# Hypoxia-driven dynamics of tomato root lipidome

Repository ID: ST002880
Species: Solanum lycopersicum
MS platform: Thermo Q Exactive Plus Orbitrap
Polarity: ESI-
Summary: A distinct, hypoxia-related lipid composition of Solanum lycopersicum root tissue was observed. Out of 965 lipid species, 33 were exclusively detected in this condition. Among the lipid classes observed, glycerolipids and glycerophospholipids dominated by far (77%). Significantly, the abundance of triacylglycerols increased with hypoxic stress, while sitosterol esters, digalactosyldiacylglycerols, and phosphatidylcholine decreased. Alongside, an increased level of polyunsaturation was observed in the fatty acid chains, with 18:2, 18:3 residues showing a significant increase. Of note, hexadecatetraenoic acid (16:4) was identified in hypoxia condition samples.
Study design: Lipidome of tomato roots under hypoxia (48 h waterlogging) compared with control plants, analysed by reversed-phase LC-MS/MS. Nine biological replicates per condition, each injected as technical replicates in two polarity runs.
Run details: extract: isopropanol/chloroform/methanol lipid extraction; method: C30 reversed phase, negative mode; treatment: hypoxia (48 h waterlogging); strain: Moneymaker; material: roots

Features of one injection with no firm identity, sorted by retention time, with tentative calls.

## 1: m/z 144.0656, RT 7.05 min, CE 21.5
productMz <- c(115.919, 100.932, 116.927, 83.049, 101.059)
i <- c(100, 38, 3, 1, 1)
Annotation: Likely inorganic or metal-containing ion.

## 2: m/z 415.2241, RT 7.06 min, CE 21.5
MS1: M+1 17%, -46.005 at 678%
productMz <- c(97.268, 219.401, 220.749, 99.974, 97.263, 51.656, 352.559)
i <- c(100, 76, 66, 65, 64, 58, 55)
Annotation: Tentative composition C23H31N2O5-. This ion alone may not settle the call. Much of the strong signal is not assigned to this ion.

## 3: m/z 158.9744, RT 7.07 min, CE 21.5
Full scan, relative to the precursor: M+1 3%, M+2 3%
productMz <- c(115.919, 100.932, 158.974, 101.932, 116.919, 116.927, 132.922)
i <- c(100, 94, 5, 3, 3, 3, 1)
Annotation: Likely inorganic or metal-containing ion.

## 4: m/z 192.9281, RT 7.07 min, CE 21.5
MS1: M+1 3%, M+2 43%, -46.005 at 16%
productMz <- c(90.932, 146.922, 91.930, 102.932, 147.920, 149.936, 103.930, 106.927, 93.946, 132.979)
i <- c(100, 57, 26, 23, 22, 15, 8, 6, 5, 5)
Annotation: Likely inorganic or metal-containing ion.

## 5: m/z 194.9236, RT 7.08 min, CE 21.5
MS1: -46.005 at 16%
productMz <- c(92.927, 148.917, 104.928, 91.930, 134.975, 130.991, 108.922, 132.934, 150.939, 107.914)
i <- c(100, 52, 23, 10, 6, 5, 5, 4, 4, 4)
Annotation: Likely inorganic or metal-containing ion.

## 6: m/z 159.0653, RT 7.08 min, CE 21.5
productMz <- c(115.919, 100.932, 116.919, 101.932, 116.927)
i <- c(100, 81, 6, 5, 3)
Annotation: Likely inorganic or metal-containing ion. The spectrum may be mixed.

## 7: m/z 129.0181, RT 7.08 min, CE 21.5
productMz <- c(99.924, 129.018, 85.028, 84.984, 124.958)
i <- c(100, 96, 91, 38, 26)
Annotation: Likely inorganic or metal-containing ion. The spectrum may be mixed.

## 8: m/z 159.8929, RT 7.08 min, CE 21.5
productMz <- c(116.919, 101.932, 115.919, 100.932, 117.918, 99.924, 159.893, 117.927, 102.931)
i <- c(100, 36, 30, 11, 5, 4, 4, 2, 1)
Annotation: Likely inorganic or metal-containing ion. The spectrum may be mixed.

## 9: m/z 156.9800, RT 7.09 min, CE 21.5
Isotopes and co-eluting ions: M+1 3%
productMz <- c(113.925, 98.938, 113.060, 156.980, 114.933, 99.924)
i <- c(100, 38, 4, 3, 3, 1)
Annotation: Likely inorganic or metal-containing ion.

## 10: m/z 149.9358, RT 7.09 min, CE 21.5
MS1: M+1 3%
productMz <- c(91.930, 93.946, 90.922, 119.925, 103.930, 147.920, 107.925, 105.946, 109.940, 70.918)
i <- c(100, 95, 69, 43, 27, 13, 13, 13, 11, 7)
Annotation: Likely inorganic or metal-containing ion.

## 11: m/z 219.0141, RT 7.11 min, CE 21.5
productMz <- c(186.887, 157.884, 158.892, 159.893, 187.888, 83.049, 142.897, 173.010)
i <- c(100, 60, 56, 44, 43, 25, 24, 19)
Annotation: Likely inorganic or metal-containing ion.

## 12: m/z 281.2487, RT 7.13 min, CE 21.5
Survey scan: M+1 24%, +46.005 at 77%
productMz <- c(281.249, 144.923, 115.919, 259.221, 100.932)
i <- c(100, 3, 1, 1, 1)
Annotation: Tentative composition C18H33O2-.

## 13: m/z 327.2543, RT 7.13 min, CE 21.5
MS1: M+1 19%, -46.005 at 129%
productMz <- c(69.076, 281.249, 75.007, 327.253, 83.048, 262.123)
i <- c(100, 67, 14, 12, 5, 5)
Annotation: Composition C19H35O4-; not identified further. Much of the strong signal is not assigned to this ion.

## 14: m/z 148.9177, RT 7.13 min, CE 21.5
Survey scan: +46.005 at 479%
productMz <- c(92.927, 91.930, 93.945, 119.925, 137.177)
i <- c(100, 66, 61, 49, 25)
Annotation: Likely inorganic or metal-containing ion.

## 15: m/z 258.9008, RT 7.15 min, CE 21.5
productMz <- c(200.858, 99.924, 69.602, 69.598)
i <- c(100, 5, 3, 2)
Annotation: Likely inorganic or metal-containing ion. A better scan would help confirm this.

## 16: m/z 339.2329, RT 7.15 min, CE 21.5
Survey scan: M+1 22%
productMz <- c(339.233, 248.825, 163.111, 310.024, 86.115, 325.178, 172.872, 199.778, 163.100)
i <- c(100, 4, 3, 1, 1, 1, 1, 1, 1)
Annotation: Composition C23H31O2-; not identified further. A better scan would help confirm this.

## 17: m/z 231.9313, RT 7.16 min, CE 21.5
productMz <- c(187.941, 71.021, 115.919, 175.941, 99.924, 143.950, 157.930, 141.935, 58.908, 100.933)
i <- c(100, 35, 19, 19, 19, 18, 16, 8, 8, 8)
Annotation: Likely inorganic or metal-containing ion.

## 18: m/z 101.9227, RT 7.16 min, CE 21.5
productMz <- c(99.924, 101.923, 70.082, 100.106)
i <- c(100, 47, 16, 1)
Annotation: Likely inorganic or metal-containing ion. A better scan would help confirm this. The spectrum may be mixed.

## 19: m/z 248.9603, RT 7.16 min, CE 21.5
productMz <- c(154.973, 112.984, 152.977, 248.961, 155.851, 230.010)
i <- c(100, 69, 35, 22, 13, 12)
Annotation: Likely inorganic or metal-containing ion.

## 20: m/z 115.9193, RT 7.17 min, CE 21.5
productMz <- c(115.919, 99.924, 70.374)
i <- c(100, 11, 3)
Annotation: Likely inorganic or metal-containing ion. A better scan would help confirm this.

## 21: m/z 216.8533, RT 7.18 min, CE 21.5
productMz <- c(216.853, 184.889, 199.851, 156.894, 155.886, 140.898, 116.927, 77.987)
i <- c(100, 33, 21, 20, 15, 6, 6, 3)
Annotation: Likely inorganic or metal-containing ion.

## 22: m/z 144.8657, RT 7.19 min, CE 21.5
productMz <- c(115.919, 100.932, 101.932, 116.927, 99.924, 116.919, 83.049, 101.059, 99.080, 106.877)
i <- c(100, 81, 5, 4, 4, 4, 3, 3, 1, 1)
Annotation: Likely inorganic or metal-containing ion. The spectrum may be mixed.

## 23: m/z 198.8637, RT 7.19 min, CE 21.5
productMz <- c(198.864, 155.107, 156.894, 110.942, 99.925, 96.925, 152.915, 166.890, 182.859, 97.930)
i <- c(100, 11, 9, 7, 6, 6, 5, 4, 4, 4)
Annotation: Likely inorganic or metal-containing ion. The spectrum may be mixed.

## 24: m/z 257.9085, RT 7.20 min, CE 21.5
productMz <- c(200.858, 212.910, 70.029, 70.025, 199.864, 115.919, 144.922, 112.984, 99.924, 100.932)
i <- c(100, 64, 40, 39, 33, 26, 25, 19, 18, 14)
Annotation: Likely inorganic or metal-containing ion.

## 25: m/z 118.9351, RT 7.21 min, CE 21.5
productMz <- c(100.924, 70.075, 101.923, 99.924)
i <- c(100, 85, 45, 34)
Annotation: Likely inorganic or metal-containing ion. A better scan would help confirm this. The spectrum may be mixed.

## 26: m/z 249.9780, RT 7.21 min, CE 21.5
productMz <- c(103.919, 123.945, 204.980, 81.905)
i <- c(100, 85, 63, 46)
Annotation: Likely inorganic or metal-containing ion. A better scan would help confirm this. The spectrum may be mixed.

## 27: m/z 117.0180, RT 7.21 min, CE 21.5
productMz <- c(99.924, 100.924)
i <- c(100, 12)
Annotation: Likely inorganic or metal-containing ion. The spectrum may be mixed.

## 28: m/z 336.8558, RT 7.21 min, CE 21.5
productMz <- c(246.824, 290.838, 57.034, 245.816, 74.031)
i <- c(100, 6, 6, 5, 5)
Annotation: Likely inorganic or metal-containing ion.

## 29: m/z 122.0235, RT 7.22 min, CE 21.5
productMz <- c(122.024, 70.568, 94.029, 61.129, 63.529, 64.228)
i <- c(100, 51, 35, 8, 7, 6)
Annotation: Likely inorganic or metal-containing ion. A better scan would help confirm this.

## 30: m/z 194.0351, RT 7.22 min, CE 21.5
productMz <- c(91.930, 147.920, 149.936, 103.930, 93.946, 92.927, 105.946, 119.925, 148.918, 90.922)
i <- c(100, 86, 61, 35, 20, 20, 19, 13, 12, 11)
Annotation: Likely inorganic or metal-containing ion. The spectrum may be mixed.

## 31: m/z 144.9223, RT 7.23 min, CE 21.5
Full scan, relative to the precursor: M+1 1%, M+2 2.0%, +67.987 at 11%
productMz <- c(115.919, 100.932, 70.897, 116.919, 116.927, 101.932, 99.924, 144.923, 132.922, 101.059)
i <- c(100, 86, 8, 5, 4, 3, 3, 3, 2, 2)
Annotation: Likely inorganic or metal-containing ion.

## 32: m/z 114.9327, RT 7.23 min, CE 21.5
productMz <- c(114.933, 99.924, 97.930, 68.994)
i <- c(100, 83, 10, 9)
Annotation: Likely inorganic or metal-containing ion. A better scan would help confirm this.

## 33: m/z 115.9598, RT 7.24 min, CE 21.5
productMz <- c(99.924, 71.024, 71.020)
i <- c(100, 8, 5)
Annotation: Likely inorganic or metal-containing ion. A better scan would help confirm this. The spectrum may be mixed.

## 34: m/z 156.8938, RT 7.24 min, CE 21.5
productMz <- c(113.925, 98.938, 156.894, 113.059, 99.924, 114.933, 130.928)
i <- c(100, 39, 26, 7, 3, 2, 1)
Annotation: Likely inorganic or metal-containing ion. The spectrum may be mixed.
